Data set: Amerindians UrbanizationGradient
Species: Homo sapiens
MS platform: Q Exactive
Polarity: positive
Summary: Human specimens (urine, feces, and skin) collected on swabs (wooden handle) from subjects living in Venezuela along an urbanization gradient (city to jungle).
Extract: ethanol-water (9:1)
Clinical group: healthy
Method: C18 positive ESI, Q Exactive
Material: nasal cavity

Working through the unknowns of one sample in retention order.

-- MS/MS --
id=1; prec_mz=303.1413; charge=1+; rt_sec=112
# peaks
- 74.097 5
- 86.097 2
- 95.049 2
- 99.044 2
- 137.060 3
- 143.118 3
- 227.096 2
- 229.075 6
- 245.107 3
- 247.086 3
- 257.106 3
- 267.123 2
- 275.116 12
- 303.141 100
By mass alone: 86.097 C5H12N+, 74.097 C4H12N+. Possible markers: 86.097 (leucine or isoleucine immonium). No confident formula. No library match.

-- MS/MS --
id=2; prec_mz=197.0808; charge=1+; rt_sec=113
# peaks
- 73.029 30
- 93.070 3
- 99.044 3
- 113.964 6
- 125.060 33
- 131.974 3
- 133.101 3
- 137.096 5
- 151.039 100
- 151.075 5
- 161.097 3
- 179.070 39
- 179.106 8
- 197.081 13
Precursor loses H2O to 179.070, C2H6O to 151.039. Main product ions: 179.070 C10H11O3+, 151.039 C8H7O3+. [M+H]+ of C10H12O4; best candidate, uncertain: beta-Hydroxypropiovanillone, COc1cc(C(=O)CCO)ccc1O. Likely class: Organooxygen compounds.
Chance of each structure for C10H12O4 [M+H]+: beta-Hydroxypropiovanillone, COc1cc(C(=O)CCO)ccc1O, p=56%; 3-hydroxy-1-(3-hydroxy-4-methoxyphenyl)propan-1-one, COc1ccc(C(=O)CCO)cc1O, p=3%; not listed, p=41%

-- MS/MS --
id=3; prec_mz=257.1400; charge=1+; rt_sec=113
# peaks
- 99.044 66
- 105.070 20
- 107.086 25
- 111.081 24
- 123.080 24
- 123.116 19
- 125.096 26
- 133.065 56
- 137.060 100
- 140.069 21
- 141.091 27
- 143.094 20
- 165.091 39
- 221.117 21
Fragment formulas: 165.091 C10H13O2+, 141.091 C8H13O2+, 137.060 C8H9O2+, 133.065 C9H9O+, 107.086 C8H11+, 99.044 C5H7O2+. Ion C13H21O5+, likely [M+H]+ of C13H20O5; structure open.

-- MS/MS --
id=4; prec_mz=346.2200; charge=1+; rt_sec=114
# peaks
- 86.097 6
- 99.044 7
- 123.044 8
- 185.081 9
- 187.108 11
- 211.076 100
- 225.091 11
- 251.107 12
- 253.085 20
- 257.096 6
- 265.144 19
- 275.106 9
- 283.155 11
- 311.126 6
Best ion formula, uncertain: C17H32NO6+. This spectrum alone may not be enough to confirm it. Much of the strong signal is not assigned to this ion.

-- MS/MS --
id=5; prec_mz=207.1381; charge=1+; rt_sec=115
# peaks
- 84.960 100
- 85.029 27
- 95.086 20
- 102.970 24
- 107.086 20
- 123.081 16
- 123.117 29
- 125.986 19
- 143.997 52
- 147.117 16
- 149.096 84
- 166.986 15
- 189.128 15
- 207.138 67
Precursor loses H2O to 189.128, C2H4O2 to 147.117. Ion formula C13H19O2+; adduct and structure open.

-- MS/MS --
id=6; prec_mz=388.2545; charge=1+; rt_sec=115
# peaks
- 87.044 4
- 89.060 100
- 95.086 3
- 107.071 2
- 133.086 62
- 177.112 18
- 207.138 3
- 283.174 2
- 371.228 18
Precursor loses NH3 to 371.228. Likely Octaethylene glycol, OCCOCCOCCOCCOCCOCCOCCOCCO (C16H34O9, [M+NH4]+). Likely class: Organooxygen compounds.
Chance of each structure for C16H34O9 [M+NH4]+: Octaethylene glycol, OCCOCCOCCOCCOCCOCCOCCOCCO, p=75%; not listed, p=25%

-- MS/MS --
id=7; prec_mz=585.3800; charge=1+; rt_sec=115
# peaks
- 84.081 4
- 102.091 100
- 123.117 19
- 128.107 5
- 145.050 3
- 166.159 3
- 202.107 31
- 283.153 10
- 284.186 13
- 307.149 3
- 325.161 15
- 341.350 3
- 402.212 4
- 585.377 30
Peaks explained: 325.161 C12H25N2O8+, 202.107 C9H16NO4+, 123.117 C9H15+, 102.091 C5H12NO+. Best ion formula, uncertain: C30H53N2O9+.
Chance of each structure for C30H52N2O9 [M+H]+: CC1(C)CC(OC(=O)CCC(=O)OC2CC(C)(C)N(CCOC(=O)CCC(=O)O)C(C)(C)C2)CC(C)(C)N1CCO (in silico), p=10%; not listed, p=90%

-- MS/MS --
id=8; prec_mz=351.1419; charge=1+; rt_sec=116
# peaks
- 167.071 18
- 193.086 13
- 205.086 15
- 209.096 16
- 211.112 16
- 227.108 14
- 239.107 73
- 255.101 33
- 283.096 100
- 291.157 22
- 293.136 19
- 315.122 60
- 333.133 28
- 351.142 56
Precursor loses H2O to 333.133, 2 H2O to 315.122, C6H10O4 to 205.086. Ranked ion formulas (unconfirmed): C18H23O7+ (87% of fragment height). Top candidate: [M+H]+ of C18H22O7. Under C18H23O7+: fragment formulas: 283.096 C17H15O4+, 239.107 C16H15O2+. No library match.

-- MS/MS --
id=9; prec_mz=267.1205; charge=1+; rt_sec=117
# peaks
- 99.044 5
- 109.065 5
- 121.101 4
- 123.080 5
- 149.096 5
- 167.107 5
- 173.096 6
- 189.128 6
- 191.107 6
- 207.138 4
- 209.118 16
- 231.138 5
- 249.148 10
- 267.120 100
Ion C12H20NaO5+, likely [M+Na]+ of C12H20O5; structure open.

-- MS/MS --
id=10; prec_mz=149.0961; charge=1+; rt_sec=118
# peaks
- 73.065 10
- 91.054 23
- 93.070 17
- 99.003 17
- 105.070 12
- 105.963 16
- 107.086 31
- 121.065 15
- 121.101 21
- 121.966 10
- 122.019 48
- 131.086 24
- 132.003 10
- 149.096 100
Precursor loses H2O to 131.086, C2H4 to 121.065, C2H2O to 107.086. Ion formula C10H13O+; adduct and structure open.

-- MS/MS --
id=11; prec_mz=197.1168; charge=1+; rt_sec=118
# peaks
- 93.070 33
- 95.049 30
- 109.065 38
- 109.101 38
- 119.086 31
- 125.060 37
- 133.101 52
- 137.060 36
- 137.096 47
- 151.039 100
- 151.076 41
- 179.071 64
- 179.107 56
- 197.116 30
Precursor loses H2O to 179.107, C2H6O to 151.076, C2H4O2 to 137.096. Ion formula C11H17O3+; adduct and structure open.

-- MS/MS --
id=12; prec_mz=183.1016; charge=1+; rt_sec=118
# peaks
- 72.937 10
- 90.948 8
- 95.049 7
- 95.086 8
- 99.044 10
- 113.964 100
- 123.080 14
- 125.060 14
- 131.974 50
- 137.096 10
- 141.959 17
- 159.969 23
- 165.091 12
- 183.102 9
Precursor loses H2O to 165.091, CH2O2 to 137.096. Fragment formulas: 165.091 C10H13O2+, 137.096 C9H13O+, 125.060 C7H9O2+, 99.044 C5H7O2+. Ion C10H15O3+, likely [M+H]+ of C10H14O3; structure open. Much of the strong signal is not assigned to this ion.

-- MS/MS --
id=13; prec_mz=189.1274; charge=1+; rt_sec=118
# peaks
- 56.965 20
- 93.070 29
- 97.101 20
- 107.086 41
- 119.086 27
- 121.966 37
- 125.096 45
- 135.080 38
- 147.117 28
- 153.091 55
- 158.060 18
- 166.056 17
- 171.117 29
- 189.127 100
Precursor loses H2O to 171.117, C2H2O to 147.117. Ion formula C13H17O+; adduct and structure open.

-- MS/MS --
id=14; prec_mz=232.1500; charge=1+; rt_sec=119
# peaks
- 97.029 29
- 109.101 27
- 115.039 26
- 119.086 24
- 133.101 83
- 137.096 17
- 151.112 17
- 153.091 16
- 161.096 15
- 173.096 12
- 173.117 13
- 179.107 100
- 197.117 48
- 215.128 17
No confident formula. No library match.

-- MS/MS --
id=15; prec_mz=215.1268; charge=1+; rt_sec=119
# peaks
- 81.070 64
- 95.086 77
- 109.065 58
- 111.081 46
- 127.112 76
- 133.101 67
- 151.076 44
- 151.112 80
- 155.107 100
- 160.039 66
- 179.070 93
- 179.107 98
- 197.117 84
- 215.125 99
Precursor loses H2O to 197.117, 2 H2O to 179.107, C2H4O2 to 155.107, CH2O2 + H2O to 151.112. By mass alone: 95.086 C7H11+, 81.070 C6H9+. No confident formula. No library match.

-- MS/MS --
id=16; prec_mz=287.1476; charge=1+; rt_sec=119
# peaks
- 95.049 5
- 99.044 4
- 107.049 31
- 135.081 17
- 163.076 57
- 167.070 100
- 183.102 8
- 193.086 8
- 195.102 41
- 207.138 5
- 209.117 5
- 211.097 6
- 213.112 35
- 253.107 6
Ion C14H23O6+, likely [M+H]+ of C14H22O6; structure open.
Chance of each structure for C14H22O6 [M+H]+: COc1cc(CCCO)cc(OC)c1OC(CO)CO, p=14%; not listed, p=86%

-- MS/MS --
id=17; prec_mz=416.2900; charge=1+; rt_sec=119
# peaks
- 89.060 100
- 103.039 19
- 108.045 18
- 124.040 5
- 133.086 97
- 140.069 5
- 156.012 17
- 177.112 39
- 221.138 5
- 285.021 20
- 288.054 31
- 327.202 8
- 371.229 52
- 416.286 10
By mass alone: 103.039 C4H7O3+, 89.060 C4H9O2+. Possible markers: 89.060 (polyethylene glycol unit). No confident formula. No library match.

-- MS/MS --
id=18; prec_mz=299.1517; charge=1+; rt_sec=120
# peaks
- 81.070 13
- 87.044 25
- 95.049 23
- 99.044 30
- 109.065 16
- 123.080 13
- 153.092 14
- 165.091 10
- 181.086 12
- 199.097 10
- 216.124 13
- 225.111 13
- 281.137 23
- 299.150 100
By mass alone: 87.044 C4H7O2+, 81.070 C6H9+. No confident formula. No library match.

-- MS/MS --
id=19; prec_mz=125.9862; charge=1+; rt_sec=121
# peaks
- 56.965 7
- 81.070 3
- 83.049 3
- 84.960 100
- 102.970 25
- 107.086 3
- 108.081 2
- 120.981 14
Likely calcium adduct ion: CaC3H4NO2+.

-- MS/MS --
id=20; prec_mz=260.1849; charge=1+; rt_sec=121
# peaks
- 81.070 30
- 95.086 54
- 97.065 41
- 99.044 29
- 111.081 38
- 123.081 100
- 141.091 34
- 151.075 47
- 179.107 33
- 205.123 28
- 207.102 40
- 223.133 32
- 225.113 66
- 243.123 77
Ion C13H26NO4+, likely [M+NH4]+ of C13H22O4; structure open.

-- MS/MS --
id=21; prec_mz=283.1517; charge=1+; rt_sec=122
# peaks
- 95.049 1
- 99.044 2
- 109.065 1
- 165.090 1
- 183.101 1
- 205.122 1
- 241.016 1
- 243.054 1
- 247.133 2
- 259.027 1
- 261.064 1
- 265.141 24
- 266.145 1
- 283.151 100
Precursor loses H2O to 265.141. Ion C13H24NaO5+, likely [M+Na]+ of C13H24O5; structure open.

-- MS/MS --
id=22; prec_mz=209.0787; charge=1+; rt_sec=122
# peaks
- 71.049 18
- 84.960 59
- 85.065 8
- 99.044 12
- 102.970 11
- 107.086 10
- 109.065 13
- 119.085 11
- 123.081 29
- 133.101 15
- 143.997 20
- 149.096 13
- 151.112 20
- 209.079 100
Assigned ions: 109.065 C7H9O+, 71.049 C4H7O+. Best ion formula, uncertain: C9H14NaO4+.

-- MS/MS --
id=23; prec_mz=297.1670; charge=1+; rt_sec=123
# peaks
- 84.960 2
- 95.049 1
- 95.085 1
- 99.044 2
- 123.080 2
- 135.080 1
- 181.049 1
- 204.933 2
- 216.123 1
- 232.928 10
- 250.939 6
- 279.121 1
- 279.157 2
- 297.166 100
Reads as inorganic or metal-containing ion. This scan alone may not settle the call.

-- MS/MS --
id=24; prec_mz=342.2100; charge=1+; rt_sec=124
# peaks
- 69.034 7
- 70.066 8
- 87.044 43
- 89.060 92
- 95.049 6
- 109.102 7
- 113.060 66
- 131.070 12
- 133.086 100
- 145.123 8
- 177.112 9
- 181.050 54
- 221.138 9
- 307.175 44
Precursor loses H2O + NH3 to 307.175. Ion C14H32NO8+, likely [M+NH4]+ of C14H28O8; structure open. This scan alone may not settle the call.

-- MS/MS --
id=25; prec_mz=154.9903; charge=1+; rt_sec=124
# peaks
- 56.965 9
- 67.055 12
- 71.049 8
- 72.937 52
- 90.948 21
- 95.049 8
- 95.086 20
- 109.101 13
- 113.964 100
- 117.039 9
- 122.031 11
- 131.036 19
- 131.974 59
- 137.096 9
Likely iron adduct ion: FeC4H7N2O+.

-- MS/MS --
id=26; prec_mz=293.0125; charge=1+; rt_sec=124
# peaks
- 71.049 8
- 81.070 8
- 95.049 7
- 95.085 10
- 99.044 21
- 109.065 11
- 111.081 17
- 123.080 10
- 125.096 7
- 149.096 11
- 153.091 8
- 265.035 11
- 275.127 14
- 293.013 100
Ion formula C9H10N4NaO2S2+; adduct and structure open. Another ion of the same compound would help confirm this.

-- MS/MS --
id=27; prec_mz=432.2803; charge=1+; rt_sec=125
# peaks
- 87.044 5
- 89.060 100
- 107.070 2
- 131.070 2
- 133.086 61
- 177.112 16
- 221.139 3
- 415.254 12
Precursor loses NH3 to 415.254. Fragment formulas: 415.254 C18H39O10+, 177.112 C8H17O4+, 89.060 C4H9O2+, 87.044 C4H7O2+. Likely Nonaethylene glycol, OCCOCCOCCOCCOCCOCCOCCOCCOCCO (C18H38O10, [M+NH4]+). Likely class: Organooxygen compounds.
Chance of each structure for C18H38O10 [M+NH4]+: Nonaethylene glycol, OCCOCCOCCOCCOCCOCCOCCOCCOCCO, p=88%; not listed, p=12%

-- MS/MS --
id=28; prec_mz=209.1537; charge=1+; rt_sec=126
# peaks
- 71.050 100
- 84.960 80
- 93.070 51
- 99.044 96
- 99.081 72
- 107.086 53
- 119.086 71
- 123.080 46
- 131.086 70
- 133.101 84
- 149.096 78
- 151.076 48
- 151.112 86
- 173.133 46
Precursor loses 2 H2O to 173.133. Fragment formulas: 151.112 C10H15O+, 149.096 C10H13O+, 119.086 C9H11+, 99.081 C6H11O+, 99.044 C5H7O2+, 71.050 C4H7O+. Ion C13H21O2+, likely [M+H]+ of C13H20O2; structure open.
Chance of each structure for C13H20O2 [M+H]+: CC(=O)C=CC12OC1(C)CCCC2(C)C, p=9%; 3,5,5-trimethyl-4-(3-oxobutyl)cyclohex-2-en-1-one, CC(=O)CCC1C(C)=CC(=O)CC1(C)C, p=9%; not listed, p=82%

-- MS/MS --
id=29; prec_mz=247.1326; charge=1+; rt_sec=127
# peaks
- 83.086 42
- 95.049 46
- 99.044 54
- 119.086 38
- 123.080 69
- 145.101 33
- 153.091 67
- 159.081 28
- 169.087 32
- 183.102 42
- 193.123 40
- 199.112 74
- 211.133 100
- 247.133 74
Precursor loses C6H6 to 169.087. Assigned ions: 199.112 C14H15O+, 153.091 C9H13O2+. Ion formula C15H19O3+; adduct and structure open.
